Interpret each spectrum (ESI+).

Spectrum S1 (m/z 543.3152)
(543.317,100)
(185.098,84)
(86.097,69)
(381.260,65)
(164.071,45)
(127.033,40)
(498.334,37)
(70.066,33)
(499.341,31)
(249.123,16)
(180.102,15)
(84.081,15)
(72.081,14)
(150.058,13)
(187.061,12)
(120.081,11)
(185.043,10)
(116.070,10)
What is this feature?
Small ions: 120.081 C8H10N+, 116.070 C5H10NO2+, 86.097 C5H12N+, 84.081 C5H10N+, 72.081 C4H10N+, 70.066 C4H8N+. Eluted at 3.6 min.

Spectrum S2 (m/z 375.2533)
(88.076,100)
(357.243,44) "C23H33O3+ (H2O lost)"
(339.231,31) "C23H31O2+ (2 H2O lost)"
(95.086,18) "C7H11+"
(93.070,16) "C7H9+"
(81.070,16) "C6H9+"
(188.165,16)
(107.085,15) "C8H11+"
(95.049,13) "C6H7O+"
(121.101,13) "C9H13+"
(321.217,12)
(133.101,11) "C10H13+"
(135.117,11) "C10H15+"
(145.102,11) "C11H13+"
(375.255,11) "C23H35O4+ precursor"
(109.065,11) "C7H9O+"
(119.085,10) "C9H11+"
(159.117,10) "C12H15+"
Identity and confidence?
The ion is C23H35O4+. Eluted at 4.0 min.

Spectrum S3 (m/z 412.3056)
(341.248,100) "C23H33O2+ (H9NO3 lost)"
(359.258,28) "C23H35O3+ (2 H2O + NH3 lost)"
(81.070,19) "C6H9+"
(93.070,14) "C7H9+"
(133.101,12) "C10H13+"
(84.081,11)
(107.086,10) "C8H11+"
(109.101,10) "C8H13+"
(95.085,10) "C7H11+"
(147.117,10) "C11H15+"
(342.251,10)
(121.101,9) "C9H13+"
(159.117,9) "C12H15+"
(131.086,9) "C10H11+"
(145.101,5) "C11H13+"
(185.132,5) "C14H17+"
(323.236,5) "C23H31O+ (H11NO4 lost)"
(105.070,5) "C8H9+"
What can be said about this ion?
[M+NH4]+ of C23H38O5; best candidate, uncertain: Norcholic acid, CC(CC(=O)O)C1CCC2C3C(O)CC4CC(O)CCC4(C)C3CC(O)C12C. Class: Steroids and steroid derivatives. Eluted at 4.0 min.
Candidates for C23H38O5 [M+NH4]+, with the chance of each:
- 0.50 Norcholic acid, CC(CC(=O)O)C1CCC2C3C(O)CC4CC(O)CCC4(C)C3CC(O)C12C
- 0.08 CC(CCC(=O)O)C1CCC2C1C(O)CC1C2C(O)CC2CC(O)CCC21C
- 0.05 CC(CCC(=O)O)C1CCC2C3C(O)CC4CC(O)CCC4C3CC(O)C12C
- 0.04 Noravicholic acid, CC(CC(=O)O)C1C(O)CC2C3C(O)CC4CC(O)CCC4(C)C3CCC21C
- 0.04 CC(CCC(=O)O)C1C(O)CC2C1CCC1C2C(O)CC2CC(O)CCC21C
- 0.29 none of these

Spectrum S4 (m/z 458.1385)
(228.048,100) "C13H10NOS+"
(315.080,86) "C16H15N2O3S+"
(274.053,47) "C14H12NO3S+"
(116.071,34) "C5H10NO2+"
(343.075,24) "C17H15N2O4S+"
(256.043,15) "C14H10NO2S+"
(95.086,14) "C7H11+"
(84.081,12) "C5H10N+"
(70.066,8) "C4H8N+"
(123.055,7) "C6H7N2O+"
(119.086,6) "C9H11+"
(81.070,6) "C6H9+"
(145.102,6) "C11H13+"
(93.070,6) "C7H9+"
(107.085,5) "C8H11+"
(173.133,5) "C13H17+"
(316.084,5)
(109.101,5) "C8H13+"
Annotation?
Best ion formula, uncertain: C22H24N3O6S+. Class: Carboxylic acids and derivatives. Eluted at 4.2 min.
Candidates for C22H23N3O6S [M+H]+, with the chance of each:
- 0.16 O=C(NC(CO)C(=O)N1CCCC1C(=O)O)C1CSC(c2ccc3ccccc3c2O)=N1 (in silico)
- 0.84 none of these

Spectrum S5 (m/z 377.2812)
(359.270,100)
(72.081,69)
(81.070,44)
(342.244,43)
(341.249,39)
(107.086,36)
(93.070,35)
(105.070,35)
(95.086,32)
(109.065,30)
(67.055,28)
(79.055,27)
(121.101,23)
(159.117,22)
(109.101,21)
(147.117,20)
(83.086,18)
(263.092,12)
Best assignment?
Neutral losses: H2O + NH3 to 342.244. Formula candidates: C22H37N2O3+ (score 0.54, explains 91%). Top candidate: [M+H]+ of C22H36N2O3. Under C22H37N2O3+: main product ions: 359.270 C22H35N2O2+, 342.244 C22H32NO2+, 159.117 C12H15+, 147.117 C11H15+, 121.101 C9H13+, 109.101 C8H13+, 109.065 C7H9O+, 107.086 C8H11+, 105.070 C8H9+, 95.086 C7H11+, 93.070 C7H9+, 83.086 C6H11+, 81.070 C6H9+, 79.055 C6H7+, 72.081 C4H10N+, 67.055 C5H7+. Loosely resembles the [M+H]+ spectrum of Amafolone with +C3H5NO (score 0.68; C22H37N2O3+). Eluted at 4.3 min.

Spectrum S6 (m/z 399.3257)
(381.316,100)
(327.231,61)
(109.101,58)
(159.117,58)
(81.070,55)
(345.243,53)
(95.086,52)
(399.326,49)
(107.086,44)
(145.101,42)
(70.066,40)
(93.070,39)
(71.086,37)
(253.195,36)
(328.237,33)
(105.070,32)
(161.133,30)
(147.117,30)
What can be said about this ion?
Neutral losses: H2O to 381.316. Small ions: 161.133 C12H17+, 159.117 C12H15+, 147.117 C11H15+, 145.101 C11H13+, 109.101 C8H13+, 107.086 C8H11+, 105.070 C8H9+, 95.086 C7H11+, 93.070 C7H9+, 81.070 C6H9+, 71.086 C5H11+, 70.066 C4H8N+. Eluted at 4.4 min.

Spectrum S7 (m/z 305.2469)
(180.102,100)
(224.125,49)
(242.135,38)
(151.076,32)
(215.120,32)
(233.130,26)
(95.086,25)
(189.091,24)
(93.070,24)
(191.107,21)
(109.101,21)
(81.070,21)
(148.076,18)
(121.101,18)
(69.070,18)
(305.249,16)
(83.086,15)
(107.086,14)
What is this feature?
Ion C20H33O2+, likely [M+H]+ of C20H32O2; structure open. Some main peaks are unassigned, so the spectrum may be mixed. Eluted at 4.4 min.

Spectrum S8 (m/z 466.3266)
(466.329,100) "C25H44N3O5+ precursor"
(110.071,75) "C5H8N3+"
(412.286,45)
(337.253,37) "C24H33O+"
(156.077,33) "C6H10N3O2+"
(420.322,23) "C24H42N3O3+ (CH2O2 lost)"
(209.133,19) "C16H17+"
(319.243,16) "C24H31+"
(76.040,15) "C2H6NO2+"
(213.164,12) "C16H21+"
(81.070,11) "C6H9+"
(95.061,11) "C5H7N2+"
(158.081,11)
(95.086,11) "C7H11+"
(159.117,10) "C12H15+"
(227.144,9) "C16H19O+"
(119.086,9) "C9H11+"
(107.086,9) "C8H11+"
Which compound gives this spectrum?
The ion is C25H44N3O5+. A better scan would help confirm this. Eluted at 4.5 min.
